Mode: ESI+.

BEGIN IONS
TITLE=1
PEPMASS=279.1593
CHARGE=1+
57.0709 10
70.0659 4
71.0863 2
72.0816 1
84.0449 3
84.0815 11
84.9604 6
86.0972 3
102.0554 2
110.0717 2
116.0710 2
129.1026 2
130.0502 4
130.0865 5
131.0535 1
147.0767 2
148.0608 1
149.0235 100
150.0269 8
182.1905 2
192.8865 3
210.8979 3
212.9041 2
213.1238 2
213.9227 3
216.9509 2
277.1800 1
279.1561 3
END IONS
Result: Fragments with one fitting formula: 149.0235 C8H5O3+, 130.0865 C6H12NO2+, 84.0815 C5H10N+. Commonly read as 149.0235 (phthalate), though other structures fit. Formula: undetermined. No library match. Observed at 835 s.

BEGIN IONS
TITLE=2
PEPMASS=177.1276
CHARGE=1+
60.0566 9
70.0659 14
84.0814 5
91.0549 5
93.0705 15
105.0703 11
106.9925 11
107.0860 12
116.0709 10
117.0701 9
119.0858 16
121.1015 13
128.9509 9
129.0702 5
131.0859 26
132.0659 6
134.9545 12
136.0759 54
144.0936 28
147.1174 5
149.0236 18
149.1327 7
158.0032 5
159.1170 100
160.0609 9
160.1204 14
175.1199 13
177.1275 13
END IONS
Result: Mass differences fit H2O to 159.1170, C2H6O to 131.0859. Fragments with one fitting formula: 159.1170 C12H15+, 149.1327 C11H17+, 147.1174 C11H15+, 131.0859 C10H11+, 121.1015 C9H13+, 119.0858 C9H11+, 117.0701 C9H9+, 107.0860 C8H11+, 105.0703 C8H9+, 93.0705 C7H9+, 91.0549 C7H7+. Formula: undetermined. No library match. Observed at 835 s.

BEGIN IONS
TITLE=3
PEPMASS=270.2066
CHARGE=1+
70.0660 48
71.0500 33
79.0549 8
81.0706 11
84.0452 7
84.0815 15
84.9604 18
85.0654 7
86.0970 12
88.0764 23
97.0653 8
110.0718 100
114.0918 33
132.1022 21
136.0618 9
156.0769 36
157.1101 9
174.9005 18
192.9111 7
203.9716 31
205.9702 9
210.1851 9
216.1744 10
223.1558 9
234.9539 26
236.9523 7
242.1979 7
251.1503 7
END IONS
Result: Fragments with one fitting formula: 132.1022 C6H14NO2+, 114.0918 C6H12NO+, 97.0653 C6H9O+, 88.0764 C4H10NO+, 86.0970 C5H12N+, 85.0654 C5H9O+, 84.0815 C5H10N+, 84.0452 C4H6NO+, 81.0706 C6H9+, 79.0549 C6H7+. Formula: undetermined. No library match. Observed at 855 s.

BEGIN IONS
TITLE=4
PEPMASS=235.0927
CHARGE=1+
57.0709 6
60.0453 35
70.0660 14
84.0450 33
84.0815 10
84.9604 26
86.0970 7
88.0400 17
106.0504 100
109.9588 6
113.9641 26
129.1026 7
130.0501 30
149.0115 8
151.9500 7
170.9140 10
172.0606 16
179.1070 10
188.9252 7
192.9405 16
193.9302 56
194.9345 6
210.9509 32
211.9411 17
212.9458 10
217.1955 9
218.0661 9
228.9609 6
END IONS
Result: [M+H]+ of C8H14N2O6; best candidate, uncertain: NC(CCC(=O)NC(CO)C(=O)O)C(=O)O. Class: Carboxylic acids and derivatives. Observed at 829 s.
Fragment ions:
218.0661: C8H12NO6+ (loss of NH3)
172.0606: C7H10NO4+ (loss of CH5NO2)
130.0501: C5H8NO3+
129.1026: C6H13N2O+
106.0504: C3H8NO3+
88.0400: C3H6NO2+
86.0970: C5H12N+
84.0815: C5H10N+
84.0450: C4H6NO+
70.0660: C4H8N+
60.0453: C2H6NO+
57.0709: C4H9+
Chance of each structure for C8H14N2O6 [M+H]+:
NC(CCC(=O)NC(CO)C(=O)O)C(=O)O: 0.59
something else: 0.41

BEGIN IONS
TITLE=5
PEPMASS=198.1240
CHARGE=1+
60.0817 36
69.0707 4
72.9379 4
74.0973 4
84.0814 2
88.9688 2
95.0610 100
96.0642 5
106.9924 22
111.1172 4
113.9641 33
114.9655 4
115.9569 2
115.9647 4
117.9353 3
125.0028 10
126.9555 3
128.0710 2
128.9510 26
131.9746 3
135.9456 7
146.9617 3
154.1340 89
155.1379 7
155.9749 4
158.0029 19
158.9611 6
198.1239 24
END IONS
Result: Ion formula probably C9H16N3O2+. Observed at 839 s.
Fragment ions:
198.1239: C9H16N3O2+ precursor
154.1340: C8H16N3+ (loss of CO2)
95.0610: C5H7N2+
69.0707: C5H9+
60.0817: C3H10N+
Chance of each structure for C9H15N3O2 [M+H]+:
Hercynine, C[N+](C)(C)C(Cc1cnc[nH]1)C(=O)[O-]: 0.26
something else: 0.74

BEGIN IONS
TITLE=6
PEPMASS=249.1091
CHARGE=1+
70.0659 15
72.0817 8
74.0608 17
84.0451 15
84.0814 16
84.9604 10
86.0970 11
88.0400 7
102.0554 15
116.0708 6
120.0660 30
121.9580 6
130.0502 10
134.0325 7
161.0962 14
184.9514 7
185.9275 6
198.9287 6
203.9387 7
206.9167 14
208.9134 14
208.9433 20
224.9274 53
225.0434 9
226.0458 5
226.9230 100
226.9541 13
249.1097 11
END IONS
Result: Ion formula probably C9H17N2O6+. Some main peaks are unassigned, so the spectrum may be mixed. Observed at 825 s.

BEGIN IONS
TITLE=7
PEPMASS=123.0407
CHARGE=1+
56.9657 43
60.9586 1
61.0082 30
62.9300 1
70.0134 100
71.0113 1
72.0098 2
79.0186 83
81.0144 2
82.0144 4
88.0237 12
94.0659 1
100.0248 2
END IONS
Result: Probably not a sample metabolite as such: magnesium adduct ion, MgC4H7N2O+. Observed at 854 s.

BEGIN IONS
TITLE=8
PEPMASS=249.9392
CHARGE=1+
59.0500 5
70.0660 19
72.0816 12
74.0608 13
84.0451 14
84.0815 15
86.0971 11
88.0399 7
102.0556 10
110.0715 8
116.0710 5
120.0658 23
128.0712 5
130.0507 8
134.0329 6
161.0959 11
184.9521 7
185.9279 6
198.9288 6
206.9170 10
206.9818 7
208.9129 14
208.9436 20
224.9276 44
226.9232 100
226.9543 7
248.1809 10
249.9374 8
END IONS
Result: Formula: undetermined. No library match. Observed at 857 s.

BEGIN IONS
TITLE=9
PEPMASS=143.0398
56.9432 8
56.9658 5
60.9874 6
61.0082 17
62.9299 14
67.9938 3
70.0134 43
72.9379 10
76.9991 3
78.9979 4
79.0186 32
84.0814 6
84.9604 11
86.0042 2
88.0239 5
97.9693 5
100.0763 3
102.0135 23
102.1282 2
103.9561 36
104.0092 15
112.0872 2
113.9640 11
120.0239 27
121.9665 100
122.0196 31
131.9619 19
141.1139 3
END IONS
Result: Formula: undetermined. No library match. Observed at 847 s.

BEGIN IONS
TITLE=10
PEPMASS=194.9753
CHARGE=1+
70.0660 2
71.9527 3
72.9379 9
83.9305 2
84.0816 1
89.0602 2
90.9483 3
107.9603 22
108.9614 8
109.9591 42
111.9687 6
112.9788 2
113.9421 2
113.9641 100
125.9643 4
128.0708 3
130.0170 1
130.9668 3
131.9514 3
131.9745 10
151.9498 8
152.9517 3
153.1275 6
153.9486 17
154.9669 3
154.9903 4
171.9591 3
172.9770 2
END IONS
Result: Reads as inorganic or metal-containing ion. Observed at 834 s.

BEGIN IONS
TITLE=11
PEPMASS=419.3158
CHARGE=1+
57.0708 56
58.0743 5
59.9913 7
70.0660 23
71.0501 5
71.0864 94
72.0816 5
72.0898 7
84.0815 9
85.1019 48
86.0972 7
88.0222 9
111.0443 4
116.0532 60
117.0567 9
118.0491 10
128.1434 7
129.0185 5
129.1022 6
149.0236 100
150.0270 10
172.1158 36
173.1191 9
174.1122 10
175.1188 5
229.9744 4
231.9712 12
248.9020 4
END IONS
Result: Fragments with one fitting formula: 149.0236 C8H5O3+, 129.0185 C5H5O4+, 128.1434 C8H18N+, 85.1019 C6H13+, 84.0815 C5H10N+. Commonly read as 149.0236 (phthalate), though other structures fit. Formula: undetermined. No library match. Observed at 831 s.

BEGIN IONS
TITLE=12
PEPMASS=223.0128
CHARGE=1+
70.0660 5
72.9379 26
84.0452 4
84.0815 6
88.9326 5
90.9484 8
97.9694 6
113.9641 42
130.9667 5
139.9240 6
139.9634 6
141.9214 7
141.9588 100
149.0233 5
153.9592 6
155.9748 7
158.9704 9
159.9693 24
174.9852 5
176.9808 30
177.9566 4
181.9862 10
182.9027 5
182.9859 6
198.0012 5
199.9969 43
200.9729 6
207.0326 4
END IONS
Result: Reads as inorganic or metal-containing ion. Observed at 830 s.

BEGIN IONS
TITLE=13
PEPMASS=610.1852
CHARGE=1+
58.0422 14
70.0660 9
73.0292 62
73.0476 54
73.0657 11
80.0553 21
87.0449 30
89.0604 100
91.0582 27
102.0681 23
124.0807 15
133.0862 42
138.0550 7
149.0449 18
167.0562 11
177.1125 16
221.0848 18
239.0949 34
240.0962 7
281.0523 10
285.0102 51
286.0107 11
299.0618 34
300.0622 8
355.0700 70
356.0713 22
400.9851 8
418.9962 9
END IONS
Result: Fragments with one fitting formula: 149.0449 C5H9O5+, 138.0550 C7H8NO2+, 133.0862 C6H13O3+, 89.0604 C4H9O2+. Commonly read as 133.0862 (polyethylene glycol unit), 89.0604 (polyethylene glycol unit), though other structures fit. Formula: undetermined. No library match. Observed at 851 s.

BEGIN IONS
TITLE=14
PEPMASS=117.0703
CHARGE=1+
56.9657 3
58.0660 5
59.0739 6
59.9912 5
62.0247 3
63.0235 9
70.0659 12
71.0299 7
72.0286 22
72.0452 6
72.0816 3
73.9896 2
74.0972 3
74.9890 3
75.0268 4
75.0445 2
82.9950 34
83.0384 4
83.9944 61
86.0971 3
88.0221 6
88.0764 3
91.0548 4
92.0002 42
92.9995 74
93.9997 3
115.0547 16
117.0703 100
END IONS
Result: Fragments with one fitting formula: 115.0547 C9H7+, 91.0548 C7H7+, 63.0235 C5H3+. Formula: undetermined. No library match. Observed at 843 s.

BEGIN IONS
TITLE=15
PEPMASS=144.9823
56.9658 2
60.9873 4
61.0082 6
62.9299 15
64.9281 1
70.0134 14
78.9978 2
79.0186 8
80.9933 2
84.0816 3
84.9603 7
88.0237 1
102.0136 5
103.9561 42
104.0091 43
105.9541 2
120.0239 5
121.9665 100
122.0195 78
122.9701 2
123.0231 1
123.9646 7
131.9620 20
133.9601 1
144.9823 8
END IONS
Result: Probably not a sample metabolite as such: iron adduct ion, FeC3H7NO2+. Observed at 838 s.

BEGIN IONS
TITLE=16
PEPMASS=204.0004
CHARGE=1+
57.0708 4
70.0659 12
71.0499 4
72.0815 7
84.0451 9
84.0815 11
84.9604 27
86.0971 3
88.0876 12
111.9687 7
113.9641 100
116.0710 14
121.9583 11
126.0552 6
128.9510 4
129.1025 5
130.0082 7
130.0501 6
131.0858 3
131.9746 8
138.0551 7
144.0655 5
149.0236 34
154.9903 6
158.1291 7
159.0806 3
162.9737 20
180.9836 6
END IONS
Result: Formula: undetermined. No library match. Observed at 844 s.

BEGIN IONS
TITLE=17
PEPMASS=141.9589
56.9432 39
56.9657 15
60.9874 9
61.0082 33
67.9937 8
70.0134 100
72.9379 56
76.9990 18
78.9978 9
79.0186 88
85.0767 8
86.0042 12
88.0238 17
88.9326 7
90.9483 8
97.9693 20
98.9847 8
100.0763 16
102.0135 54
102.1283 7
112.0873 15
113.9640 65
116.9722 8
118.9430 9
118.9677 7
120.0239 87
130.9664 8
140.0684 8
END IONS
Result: Mass differences fit CO to 113.9640, CO2 to 97.9693. Formula: undetermined. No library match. Observed at 854 s.

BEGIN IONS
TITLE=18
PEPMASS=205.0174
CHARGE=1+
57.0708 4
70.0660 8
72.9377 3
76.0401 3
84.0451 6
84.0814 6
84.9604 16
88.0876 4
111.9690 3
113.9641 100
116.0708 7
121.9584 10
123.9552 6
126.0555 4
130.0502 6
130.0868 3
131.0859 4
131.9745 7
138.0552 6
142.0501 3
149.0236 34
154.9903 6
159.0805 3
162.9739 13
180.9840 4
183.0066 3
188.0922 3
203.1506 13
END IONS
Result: Formula: undetermined. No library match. Observed at 856 s.

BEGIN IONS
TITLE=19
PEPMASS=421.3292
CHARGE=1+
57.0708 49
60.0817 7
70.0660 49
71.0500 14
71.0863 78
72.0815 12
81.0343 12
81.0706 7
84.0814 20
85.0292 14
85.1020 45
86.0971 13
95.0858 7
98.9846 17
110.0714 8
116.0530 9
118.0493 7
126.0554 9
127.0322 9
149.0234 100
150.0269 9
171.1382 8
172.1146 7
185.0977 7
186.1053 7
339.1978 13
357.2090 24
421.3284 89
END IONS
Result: Fragments with one fitting formula: 171.1382 C10H19O2+, 149.0234 C8H5O3+, 126.0554 C6H8NO2+, 110.0714 C5H8N3+, 95.0858 C7H11+, 86.0971 C5H12N+, 85.0292 C4H5O2+, 84.0814 C5H10N+, 81.0706 C6H9+. Commonly read as 149.0234 (phthalate), 84.0814 (lysine or pipecolate immonium), though other structures fit. Formula: undetermined. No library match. Observed at 855 s.

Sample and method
Organism: Streptomyces nojiriensis
Acquired on: Q Exactive HF
Study design: Culture extracts of Streptomyces nojiriensis JCM 3382 were profiled by LC-MS/MS and GNPS molecular networking to detect secondary metabolites such as nojirimycin, tambromycins, setomimycin and linearmycins. The three runs are replicate extracts of one strain with no comparison groups.
Genotype: wild type
Material: culture extract
Strain: JCM 3382
Genome: CP071139
Title: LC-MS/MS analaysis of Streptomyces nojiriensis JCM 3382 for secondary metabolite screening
